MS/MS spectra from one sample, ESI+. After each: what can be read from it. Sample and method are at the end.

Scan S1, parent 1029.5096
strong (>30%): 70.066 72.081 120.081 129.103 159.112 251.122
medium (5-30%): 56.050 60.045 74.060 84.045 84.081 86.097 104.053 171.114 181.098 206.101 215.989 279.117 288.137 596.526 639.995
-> Ion formula probably C48H73N10O13S+. This scan alone may not settle the call. Confidence 0.71. Retention 178 s.
Assigned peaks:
- m/z 56.050 C3H6N+
- m/z 60.045 C2H6NO+
- m/z 70.066 C4H8N+
- m/z 72.081 C4H10N+
- m/z 74.060 C3H8NO+
- m/z 84.045 C4H6NO+
- m/z 84.081 C5H10N+
- m/z 86.097 C5H12N+
- m/z 104.053 C4H10NS+
- m/z 120.081 C8H10N+
- m/z 129.103 C6H13N2O+
- m/z 159.112 C7H15N2O2+
- m/z 171.114 C8H15N2O2+

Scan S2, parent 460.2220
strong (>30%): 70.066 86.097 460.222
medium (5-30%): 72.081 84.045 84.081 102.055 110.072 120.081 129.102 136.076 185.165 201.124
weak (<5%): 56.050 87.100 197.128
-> Ion C25H31N3NaO4+, likely [M+Na]+ of C25H31N3O4; structure open. Confidence 0.74. Retention 178 s.
Structure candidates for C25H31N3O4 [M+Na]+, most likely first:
- Dicoumaroyl Spermidine, O=C(C=Cc1ccc(O)cc1)NCCCCNCCCNC(=O)C=Cc1ccc(O)cc1 0.14
- O=C1CC(c2ccc(O)cc2)NCCCN(C(=O)C=Cc2ccc(O)cc2)CCCCN1 0.13
- Lunarine, O=C1CCC23C=CC(=O)NCCCCNCCCNC(=O)C=Cc4ccc(c2c4)OC3C1 0.08
- not listed 0.65
Assigned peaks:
- m/z 56.050 C3H6N+
- m/z 70.066 C4H8N+
- m/z 72.081 C4H10N+
- m/z 84.045 C4H6NO+
- m/z 84.081 C5H10N+
- m/z 86.097 C5H12N+
- m/z 102.055 C4H8NO2+
- m/z 110.072 C5H8N3+
- m/z 120.081 C8H10N+
- m/z 129.102 C6H13N2O+
- m/z 136.076 C8H10NO+
- m/z 185.165 C10H21N2O+
- m/z 197.128 C10H17N2O2+
- m/z 201.124 C9H17N2O3+
- m/z 460.222 C25H31N3NaO4+ (precursor)

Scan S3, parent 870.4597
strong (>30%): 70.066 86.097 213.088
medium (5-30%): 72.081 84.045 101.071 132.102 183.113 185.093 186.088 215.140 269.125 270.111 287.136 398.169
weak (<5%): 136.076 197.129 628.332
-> Ion C38H64N9O14+, likely [M+H]+ of C38H63N9O14; structure open. Class: Polypeptides. Confidence 0.74. Retention 181 s.
Assigned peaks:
- m/z 70.066 C4H8N+
- m/z 72.081 C4H10N+
- m/z 84.045 C4H6NO+
- m/z 86.097 C5H12N+
- m/z 101.071 C4H9N2O+
- m/z 132.102 C6H14NO2+
- m/z 136.076 C8H10NO+
- m/z 183.113 C9H15N2O2+
- m/z 185.093 C8H13N2O3+
- m/z 186.088 C7H12N3O3+
- m/z 197.129 C10H17N2O2+
- m/z 213.088 C9H13N2O4+
- m/z 215.140 C10H19N2O3+
- m/z 270.111 C12H12N7O+
- m/z 287.136 C11H19N4O5+

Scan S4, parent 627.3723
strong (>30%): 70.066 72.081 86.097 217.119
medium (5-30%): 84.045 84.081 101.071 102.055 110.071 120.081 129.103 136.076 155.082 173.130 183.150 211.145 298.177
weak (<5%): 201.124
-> [M+H]+ of C29H50N6O9; a weak lead is CCC(C)C(NC(=O)C1CCCN1C(=O)C(NC(=O)C1CCCN1C(=O)C(NC(=O)C(N)CO)C(C)CC)C(C)O)C(=O)O or something close to it. Class: Polypeptides. Confidence 0.52. Retention 182 s.
Assigned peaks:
- m/z 70.066 C4H8N+
- m/z 72.081 C4H10N+
- m/z 84.045 C4H6NO+
- m/z 84.081 C5H10N+
- m/z 86.097 C5H12N+
- m/z 101.071 C4H9N2O+
- m/z 102.055 C4H8NO2+
- m/z 110.071 C5H8N3+
- m/z 120.081 C8H10N+
- m/z 129.103 C6H13N2O+
- m/z 136.076 C8H10NO+
- m/z 155.082 C7H11N2O2+
- m/z 173.130 C8H17N2O2+
- m/z 183.150 C10H19N2O+
- m/z 201.124 C9H17N2O3+
- m/z 211.145 C11H19N2O2+
- m/z 298.177 C14H24N3O4+

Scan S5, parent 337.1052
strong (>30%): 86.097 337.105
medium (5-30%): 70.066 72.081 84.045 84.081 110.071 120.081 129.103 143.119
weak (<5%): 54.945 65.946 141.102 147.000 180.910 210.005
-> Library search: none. No formula scored well. Low-mass fragments fit 143.119 C7H15N2O+, 129.103 C6H13N2O+, 120.081 C8H10N+, 110.071 C5H8N3+, 86.097 C5H12N+, 84.081 C5H10N+, 84.045 C4H6NO+, 72.081 C4H10N+, 70.066 C4H8N+. Retention 183 s.

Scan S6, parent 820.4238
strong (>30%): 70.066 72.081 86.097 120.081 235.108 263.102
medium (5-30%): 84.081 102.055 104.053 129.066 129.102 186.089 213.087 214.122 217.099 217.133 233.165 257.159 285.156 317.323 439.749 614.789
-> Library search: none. No formula scored well. Low-mass fragments fit 129.102 C6H13N2O+, 129.066 C5H9N2O2+, 120.081 C8H10N+, 102.055 C4H8NO2+, 86.097 C5H12N+, 84.081 C5H10N+, 72.081 C4H10N+, 70.066 C4H8N+. Retention 187 s.

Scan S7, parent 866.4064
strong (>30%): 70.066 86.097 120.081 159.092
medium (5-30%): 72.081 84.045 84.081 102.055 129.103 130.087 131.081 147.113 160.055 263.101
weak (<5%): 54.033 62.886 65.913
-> Composition C41H56N9O12+; not identified further. Class: Polypeptides. This scan alone may not settle the call. Confidence 0.91. Retention 190 s.
Assigned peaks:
- m/z 70.066 C4H8N+
- m/z 72.081 C4H10N+
- m/z 84.045 C4H6NO+
- m/z 84.081 C5H10N+
- m/z 86.097 C5H12N+
- m/z 102.055 C4H8NO2+
- m/z 120.081 C8H10N+
- m/z 129.103 C6H13N2O+
- m/z 130.087 C6H12NO2+
- m/z 131.081 C5H11N2O2+
- m/z 147.113 C6H15N2O2+
- m/z 159.092 C10H11N2+
- m/z 263.101 C9H11N8O2+

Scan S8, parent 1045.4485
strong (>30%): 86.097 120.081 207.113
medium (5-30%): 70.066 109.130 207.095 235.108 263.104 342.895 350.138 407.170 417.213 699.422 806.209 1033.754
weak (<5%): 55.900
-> Ion formula probably C46H65N10O18+. Confidence 0.63. Retention 191 s.
Assigned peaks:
- m/z 70.066 C4H8N+
- m/z 86.097 C5H12N+
- m/z 120.081 C8H10N+
- m/z 207.113 C11H15N2O2+
- m/z 235.108 C12H15N2O3+

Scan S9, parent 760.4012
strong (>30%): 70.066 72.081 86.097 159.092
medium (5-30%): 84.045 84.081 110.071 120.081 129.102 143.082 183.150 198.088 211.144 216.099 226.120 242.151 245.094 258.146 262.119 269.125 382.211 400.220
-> Ion C35H54N9O10+, likely [M+H]+ of C35H53N9O10; structure open. Class: Polypeptides. Confidence 0.76. Retention 193 s.
Assigned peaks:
- m/z 70.066 C4H8N+
- m/z 72.081 C4H10N+
- m/z 84.045 C4H6NO+
- m/z 84.081 C5H10N+
- m/z 86.097 C5H12N+
- m/z 110.071 C5H8N3+
- m/z 120.081 C8H10N+
- m/z 129.102 C6H13N2O+
- m/z 143.082 C6H11N2O2+
- m/z 159.092 C10H11N2+
- m/z 183.150 C10H19N2O+
- m/z 198.088 C8H12N3O3+
- m/z 211.144 C11H19N2O2+
- m/z 216.099 C9H10N7+
- m/z 242.151 C11H20N3O3+
- m/z 258.146 C11H20N3O4+
- m/z 262.119 C13H16N3O3+
- m/z 382.211 C18H24N9O+

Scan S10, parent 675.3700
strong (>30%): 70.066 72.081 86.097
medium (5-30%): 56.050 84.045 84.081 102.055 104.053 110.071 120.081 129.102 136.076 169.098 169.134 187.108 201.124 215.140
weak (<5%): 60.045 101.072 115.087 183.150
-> Ion formula probably C28H51N8O11+. This scan alone may not settle the call. Confidence 0.81. Retention 196 s.
Assigned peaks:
- m/z 56.050 C3H6N+
- m/z 60.045 C2H6NO+
- m/z 70.066 C4H8N+
- m/z 72.081 C4H10N+
- m/z 84.045 C4H6NO+
- m/z 84.081 C5H10N+
- m/z 86.097 C5H12N+
- m/z 101.072 C4H9N2O+
- m/z 102.055 C4H8NO2+
- m/z 110.071 C5H8N3+
- m/z 115.087 C5H11N2O+
- m/z 120.081 C8H10N+
- m/z 129.102 C6H13N2O+
- m/z 136.076 C8H10NO+
- m/z 169.098 C8H13N2O2+
- m/z 169.134 C9H17N2O+
- m/z 183.150 C10H19N2O+
- m/z 187.108 C8H15N2O3+
- m/z 201.124 C9H17N2O3+
- m/z 215.140 C10H19N2O3+

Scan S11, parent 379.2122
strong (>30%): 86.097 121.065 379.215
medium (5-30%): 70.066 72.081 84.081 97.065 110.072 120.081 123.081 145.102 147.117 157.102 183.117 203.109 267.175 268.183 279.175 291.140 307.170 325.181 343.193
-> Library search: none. Tentative formulas, best first: C14H31N6O4S+ (97% of fragment height). Mass differences fit 2 H2O to 343.193, 3 H2O to 325.181. Low-mass fragments fit 157.102 C12H13+, 147.117 C11H15+, 145.102 C11H13+, 123.081 C8H11O+, 121.065 C8H9O+, 120.081 C8H10N+, 110.072 C5H8N3+, 97.065 C6H9O+, 86.097 C5H12N+, 84.081 C5H10N+, 72.081 C4H10N+, 70.066 C4H8N+. Retention 197 s.

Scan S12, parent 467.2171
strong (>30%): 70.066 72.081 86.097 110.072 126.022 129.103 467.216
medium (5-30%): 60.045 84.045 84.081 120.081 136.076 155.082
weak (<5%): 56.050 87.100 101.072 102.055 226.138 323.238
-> Ion C24H32N2NaO6+, likely [M+Na]+ of C24H32N2O6; structure open. This ion alone may not settle the call. Confidence 0.75. Retention 202 s.
Assigned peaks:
- m/z 56.050 C3H6N+
- m/z 60.045 C2H6NO+
- m/z 70.066 C4H8N+
- m/z 72.081 C4H10N+
- m/z 84.045 C4H6NO+
- m/z 84.081 C5H10N+
- m/z 86.097 C5H12N+
- m/z 101.072 C4H9N2O+
- m/z 102.055 C4H8NO2+
- m/z 120.081 C8H10N+
- m/z 129.103 C6H13N2O+
- m/z 136.076 C8H10NO+
- m/z 155.082 C7H11N2O2+
- m/z 323.238 C23H31O+
- m/z 467.216 C24H32N2NaO6+ (precursor)

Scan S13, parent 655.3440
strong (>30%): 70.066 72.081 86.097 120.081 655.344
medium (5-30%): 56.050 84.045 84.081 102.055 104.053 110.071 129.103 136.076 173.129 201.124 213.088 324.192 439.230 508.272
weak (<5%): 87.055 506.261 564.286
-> Ion C31H48N6NaO8+, likely [M+Na]+ of C31H48N6O8; structure open. This ion alone may not settle the call. Confidence 0.85. Retention 203 s.
Assigned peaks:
- m/z 56.050 C3H6N+
- m/z 70.066 C4H8N+
- m/z 72.081 C4H10N+
- m/z 84.045 C4H6NO+
- m/z 84.081 C5H10N+
- m/z 86.097 C5H12N+
- m/z 87.055 C3H7N2O+
- m/z 102.055 C4H8NO2+
- m/z 110.071 C5H8N3+
- m/z 120.081 C8H10N+
- m/z 129.103 C6H13N2O+
- m/z 136.076 C8H10NO+
- m/z 173.129 C8H17N2O2+
- m/z 201.124 C9H17N2O3+
- m/z 324.192 C16H26N3O4+
- m/z 655.344 C31H48N6NaO8+ (precursor)

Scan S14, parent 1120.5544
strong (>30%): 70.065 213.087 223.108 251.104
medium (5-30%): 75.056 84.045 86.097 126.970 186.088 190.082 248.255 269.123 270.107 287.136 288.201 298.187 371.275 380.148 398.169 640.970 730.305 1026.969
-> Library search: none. No formula scored well. Low-mass fragments fit 86.097 C5H12N+, 84.045 C4H6NO+, 75.056 C2H7N2O+, 70.065 C4H8N+. Retention 204 s.

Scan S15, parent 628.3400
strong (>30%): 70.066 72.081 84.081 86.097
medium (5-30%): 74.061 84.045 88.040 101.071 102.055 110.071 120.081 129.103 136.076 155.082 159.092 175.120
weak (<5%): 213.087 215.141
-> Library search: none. No formula scored well. Low-mass fragments fit 159.092 C10H11N2+, 155.082 C7H11N2O2+, 136.076 C8H10NO+, 129.103 C6H13N2O+, 120.081 C8H10N+, 110.071 C5H8N3+, 102.055 C4H8NO2+, 101.071 C4H9N2O+, 88.040 C3H6NO2+, 86.097 C5H12N+, 84.081 C5H10N+, 84.045 C4H6NO+, 74.061 C3H8NO+, 72.081 C4H10N+, 70.066 C4H8N+. Retention 207 s.

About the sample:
Species: Mus musculus
Instrument: Q Exactive
Extract: methanol-water (1:1)
Method: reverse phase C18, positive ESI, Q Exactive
Project: ABX 3D Mouse Plates 1-16
Repository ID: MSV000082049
